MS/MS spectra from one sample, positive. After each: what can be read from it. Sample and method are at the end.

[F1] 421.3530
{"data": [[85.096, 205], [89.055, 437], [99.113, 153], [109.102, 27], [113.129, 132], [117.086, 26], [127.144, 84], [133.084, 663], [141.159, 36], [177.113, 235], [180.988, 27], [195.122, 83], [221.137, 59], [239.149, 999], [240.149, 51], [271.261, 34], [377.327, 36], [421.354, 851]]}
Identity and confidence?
The ion is C23H49O6+. A better scan would help confirm this. Retention time: 294 s.

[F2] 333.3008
{"data": [[85.097, 212], [89.055, 562], [97.097, 83], [99.113, 231], [113.128, 153], [120.085, 41], [126.085, 45], [127.145, 108], [132.993, 42], [133.084, 296], [151.095, 999, "C6H15O4+ (loss of C13H26)"], [152.103, 86], [182.207, 45], [183.202, 59], [201.086, 47], [240.265, 59], [309.219, 53], [333.302, 427, "precursor"]]}
What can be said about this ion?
Likely formula C19H40O4 ([M+H]+, ion C19H41O4+). A better scan would help confirm this. Estimated probability 0.84. Retention time: 295 s.
Chance of each structure for C19H40O4 [M+H]+: 2-[2-(2-tridecoxyethoxy)ethoxy]ethanol, CCCCCCCCCCCCCOCCOCCOCCO 0.35; 2-[2-(2-tridecan-6-yloxyethoxy)ethoxy]ethanol, CCCCCCCC(CCCCC)OCCOCCOCCO 0.04; 2-[2-[2-(2-pentyloctoxy)ethoxy]ethoxy]ethanol, CCCCCCC(CCCCC)COCCOCCOCCO 0.03; something else 0.58

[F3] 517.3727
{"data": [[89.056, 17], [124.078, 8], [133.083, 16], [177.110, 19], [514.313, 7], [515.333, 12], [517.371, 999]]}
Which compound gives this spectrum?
Best ion formula, uncertain: C26H54NaO8+. A better scan would help confirm this. Retention time: 284 s.

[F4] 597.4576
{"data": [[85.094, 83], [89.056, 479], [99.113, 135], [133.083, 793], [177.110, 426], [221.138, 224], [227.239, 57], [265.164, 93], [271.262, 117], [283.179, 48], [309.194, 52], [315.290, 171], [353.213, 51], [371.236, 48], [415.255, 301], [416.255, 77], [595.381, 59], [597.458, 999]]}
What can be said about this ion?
Likely formula C31H64O10 ([M+H]+, ion C31H65O10+). Retention time: 291 s.

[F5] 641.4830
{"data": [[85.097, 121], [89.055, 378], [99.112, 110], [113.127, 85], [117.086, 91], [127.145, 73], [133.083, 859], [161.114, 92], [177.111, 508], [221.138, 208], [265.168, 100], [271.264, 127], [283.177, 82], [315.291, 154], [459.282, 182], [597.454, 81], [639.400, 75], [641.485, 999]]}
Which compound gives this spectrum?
Best ion formula, uncertain: C33H69O11+. A better scan would help confirm this. Retention time: 291 s.

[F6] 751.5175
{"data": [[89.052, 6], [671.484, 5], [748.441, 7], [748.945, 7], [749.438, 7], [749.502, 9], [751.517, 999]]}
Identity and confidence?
The ion is C37H76NaO13+. This ion alone may not settle the call. Retention time: 287 s.

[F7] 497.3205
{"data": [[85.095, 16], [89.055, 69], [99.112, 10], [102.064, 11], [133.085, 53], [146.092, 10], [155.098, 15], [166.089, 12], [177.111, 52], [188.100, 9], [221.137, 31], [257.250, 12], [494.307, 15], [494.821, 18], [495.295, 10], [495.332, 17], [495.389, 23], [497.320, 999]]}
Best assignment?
Low-mass fragments fit 102.064 C3H8N3O+. Retention time: 286 s.

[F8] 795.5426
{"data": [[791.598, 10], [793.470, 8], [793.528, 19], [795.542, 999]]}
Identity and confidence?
Best ion formula, uncertain: C39H80NaO14+. This ion alone may not settle the call. Retention time: 287 s.

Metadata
Organism or sample type: Homo sapiens
Instrument: maXis
Material: skin
Clinical group: healthy
Title: DrugMetabolism
Tags: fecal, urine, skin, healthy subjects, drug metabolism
